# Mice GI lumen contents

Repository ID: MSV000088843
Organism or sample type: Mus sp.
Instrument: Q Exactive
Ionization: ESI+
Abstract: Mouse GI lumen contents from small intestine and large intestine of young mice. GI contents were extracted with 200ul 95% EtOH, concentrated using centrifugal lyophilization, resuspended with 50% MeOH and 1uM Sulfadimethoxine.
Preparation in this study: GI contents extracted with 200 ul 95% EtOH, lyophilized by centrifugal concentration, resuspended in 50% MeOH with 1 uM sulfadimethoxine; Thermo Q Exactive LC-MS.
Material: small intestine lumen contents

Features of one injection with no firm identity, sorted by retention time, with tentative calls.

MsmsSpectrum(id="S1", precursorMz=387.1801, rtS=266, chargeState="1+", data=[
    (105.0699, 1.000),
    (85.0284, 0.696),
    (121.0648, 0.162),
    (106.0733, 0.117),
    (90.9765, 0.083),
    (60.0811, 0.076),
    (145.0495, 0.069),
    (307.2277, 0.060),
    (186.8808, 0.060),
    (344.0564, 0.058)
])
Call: [M+H]+ of C22H26O6; best candidate, uncertain: Cc1ccc(C2OC3COC(c4ccc(C)cc4)OC3C(C(O)CO)O2)cc1. This scan alone may not settle the call.
Ranked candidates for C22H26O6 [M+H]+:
- Cc1ccc(C2OC3COC(c4ccc(C)cc4)OC3C(C(O)CO)O2)cc1 (60%)
- Cc1ccccc1C1OC2COC(c3ccccc3C)OC2C(C(O)CO)O1 (3%)
- not listed (37%)

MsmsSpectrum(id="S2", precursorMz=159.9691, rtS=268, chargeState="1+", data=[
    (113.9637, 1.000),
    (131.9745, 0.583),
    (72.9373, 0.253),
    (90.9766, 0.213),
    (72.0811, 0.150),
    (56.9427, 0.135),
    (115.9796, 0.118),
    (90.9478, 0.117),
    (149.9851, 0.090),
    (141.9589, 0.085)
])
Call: Reads as inorganic or metal-containing ion.

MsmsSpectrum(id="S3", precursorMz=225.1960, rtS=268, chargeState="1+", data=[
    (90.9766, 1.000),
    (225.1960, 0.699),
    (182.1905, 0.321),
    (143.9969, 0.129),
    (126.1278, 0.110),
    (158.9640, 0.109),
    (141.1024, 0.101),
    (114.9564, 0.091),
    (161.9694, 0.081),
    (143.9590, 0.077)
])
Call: Precursor loses HNCO to 182.1905. Best ion formula, uncertain: C13H25N2O+. The call may need more than this one scan. Some main peaks are unassigned, so the spectrum may be mixed.

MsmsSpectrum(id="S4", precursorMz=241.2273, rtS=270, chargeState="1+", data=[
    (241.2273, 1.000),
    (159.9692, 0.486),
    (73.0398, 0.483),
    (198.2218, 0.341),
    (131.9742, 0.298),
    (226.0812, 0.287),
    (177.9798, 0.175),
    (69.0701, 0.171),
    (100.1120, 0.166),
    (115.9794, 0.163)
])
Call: Precursor loses HNCO to 198.2218. Best ion formula, uncertain: C14H29N2O+.

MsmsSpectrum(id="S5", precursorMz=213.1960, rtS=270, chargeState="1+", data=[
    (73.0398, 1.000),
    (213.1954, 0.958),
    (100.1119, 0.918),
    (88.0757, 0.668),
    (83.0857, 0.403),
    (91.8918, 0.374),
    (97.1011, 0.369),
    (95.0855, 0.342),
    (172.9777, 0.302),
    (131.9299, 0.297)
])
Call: Best ion formula, uncertain: C12H25N2O+.
Ranked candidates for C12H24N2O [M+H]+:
- 2-(2-heptyl-4,5-dihydroimidazol-1-yl)ethanol, CCCCCCCC1=NCCN1CCO (7%)
- 3-amino-azacyclotridecan-2-one, NC1CCCCCCCCCCNC1=O (6%)
- not listed (87%)

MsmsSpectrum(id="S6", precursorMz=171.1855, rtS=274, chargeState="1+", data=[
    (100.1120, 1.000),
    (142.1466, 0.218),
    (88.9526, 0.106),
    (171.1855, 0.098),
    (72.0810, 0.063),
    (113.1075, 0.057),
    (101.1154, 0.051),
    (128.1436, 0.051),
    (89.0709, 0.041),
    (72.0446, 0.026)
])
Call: Likely formula C10H22N2 ([M+H]+, ion C10H23N2+).
Ranked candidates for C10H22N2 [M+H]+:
- N,N,N',N'-tetraethylethene-1,2-diamine, CCN(C=CN(CC)CC)CC (17%)
- not listed (83%)

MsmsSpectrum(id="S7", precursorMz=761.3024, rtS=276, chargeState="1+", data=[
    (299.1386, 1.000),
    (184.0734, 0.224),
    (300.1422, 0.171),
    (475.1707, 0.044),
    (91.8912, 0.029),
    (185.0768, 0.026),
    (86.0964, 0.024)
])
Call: [M+H]+ of C39H44N4O12; a weak lead is C=CC1=C(C)C(=Cc2[nH]c(Cc3[nH]c(C=C4NC(=O)C(C)=C4C=C)c(C)c3CCC(=O)O)c(CCC(=O)OC3C(O)OC(C(=O)O)C(O)C3O)c2C)NC1=O or something close to it.
Ranked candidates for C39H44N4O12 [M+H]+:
- Bilirubin glucuronide, C=CC1=C(C)C(=Cc2[nH]c(Cc3[nH]c(C=C4NC(=O)C(C)=C4C=C)c(C)c3CCC(=O)O)c(CCC(=O)OC3OC(C(=O)O)C(O)C(O)C3O)c2C)NC1=O (16%)
- mono(glucosyluronic acid)bilirubin, C=CC1=C(C)C(=Cc2[nH]c(Cc3[nH]c(C=C4NC(=O)C(C)=C4C=C)c(C)c3CCC(=O)OC3OC(C(=O)O)C(O)C(O)C3O)c(CCC(=O)O)c2C)NC1=O (15%)
- C=CC1=C(C)C(=Cc2[nH]c(Cc3[nH]c(C=C4NC(=O)C(C)=C4C=C)c(C)c3CCC(=O)O)c(CCC(=O)OC3C(O)OC(C(=O)O)C(O)C3O)c2C)NC1=O (5%)
- not listed (64%)

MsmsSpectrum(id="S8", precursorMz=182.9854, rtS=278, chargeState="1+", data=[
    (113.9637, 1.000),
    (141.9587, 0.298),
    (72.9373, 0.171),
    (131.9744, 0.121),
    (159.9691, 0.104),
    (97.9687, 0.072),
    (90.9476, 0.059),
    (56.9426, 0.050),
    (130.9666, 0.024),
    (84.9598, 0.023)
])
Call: Reads as inorganic or metal-containing ion.

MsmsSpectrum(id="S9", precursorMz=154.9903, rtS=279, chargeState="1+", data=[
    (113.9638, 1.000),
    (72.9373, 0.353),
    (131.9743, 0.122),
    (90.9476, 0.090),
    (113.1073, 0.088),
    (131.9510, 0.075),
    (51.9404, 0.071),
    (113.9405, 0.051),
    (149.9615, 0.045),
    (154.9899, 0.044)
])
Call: Reads as inorganic or metal-containing ion.

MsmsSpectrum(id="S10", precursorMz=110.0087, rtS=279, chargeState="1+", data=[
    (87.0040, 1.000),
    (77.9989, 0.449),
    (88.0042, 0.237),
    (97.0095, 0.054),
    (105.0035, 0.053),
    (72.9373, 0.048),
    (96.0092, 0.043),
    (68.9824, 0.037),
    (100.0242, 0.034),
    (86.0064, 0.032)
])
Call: Probably not a sample metabolite as such: magnesium adduct ion, MgC3H4NO2+.

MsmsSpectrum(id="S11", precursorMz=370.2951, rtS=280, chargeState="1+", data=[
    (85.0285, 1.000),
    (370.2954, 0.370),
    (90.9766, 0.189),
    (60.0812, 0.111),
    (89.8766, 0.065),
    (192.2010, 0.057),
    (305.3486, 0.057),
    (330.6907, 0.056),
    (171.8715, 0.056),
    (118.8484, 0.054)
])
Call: The ion is C21H40NO4+. This scan alone may not settle the call.

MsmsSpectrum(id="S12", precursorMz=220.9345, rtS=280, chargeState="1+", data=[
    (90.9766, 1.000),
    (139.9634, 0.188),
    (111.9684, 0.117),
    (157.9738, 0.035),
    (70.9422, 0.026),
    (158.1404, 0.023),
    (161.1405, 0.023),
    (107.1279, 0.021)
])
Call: Reads as inorganic or metal-containing ion.

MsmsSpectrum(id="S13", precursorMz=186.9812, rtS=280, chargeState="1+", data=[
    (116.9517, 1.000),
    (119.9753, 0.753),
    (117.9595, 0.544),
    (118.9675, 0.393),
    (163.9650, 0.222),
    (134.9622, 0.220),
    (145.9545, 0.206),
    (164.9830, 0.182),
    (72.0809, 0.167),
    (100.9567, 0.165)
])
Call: Reads as inorganic or metal-containing ion.

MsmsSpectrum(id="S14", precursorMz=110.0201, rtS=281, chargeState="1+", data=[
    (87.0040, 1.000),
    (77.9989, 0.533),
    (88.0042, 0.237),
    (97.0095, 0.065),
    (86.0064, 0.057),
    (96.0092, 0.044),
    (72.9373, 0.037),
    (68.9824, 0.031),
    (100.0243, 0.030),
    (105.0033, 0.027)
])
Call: Probably not a sample metabolite as such: magnesium adduct ion, MgC2H4N3O+.

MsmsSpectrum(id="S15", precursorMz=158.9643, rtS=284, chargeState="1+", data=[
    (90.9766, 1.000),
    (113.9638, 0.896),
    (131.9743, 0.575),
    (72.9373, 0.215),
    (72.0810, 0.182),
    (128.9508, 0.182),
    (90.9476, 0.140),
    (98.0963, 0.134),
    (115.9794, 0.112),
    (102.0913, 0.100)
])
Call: Reads as inorganic or metal-containing ion.
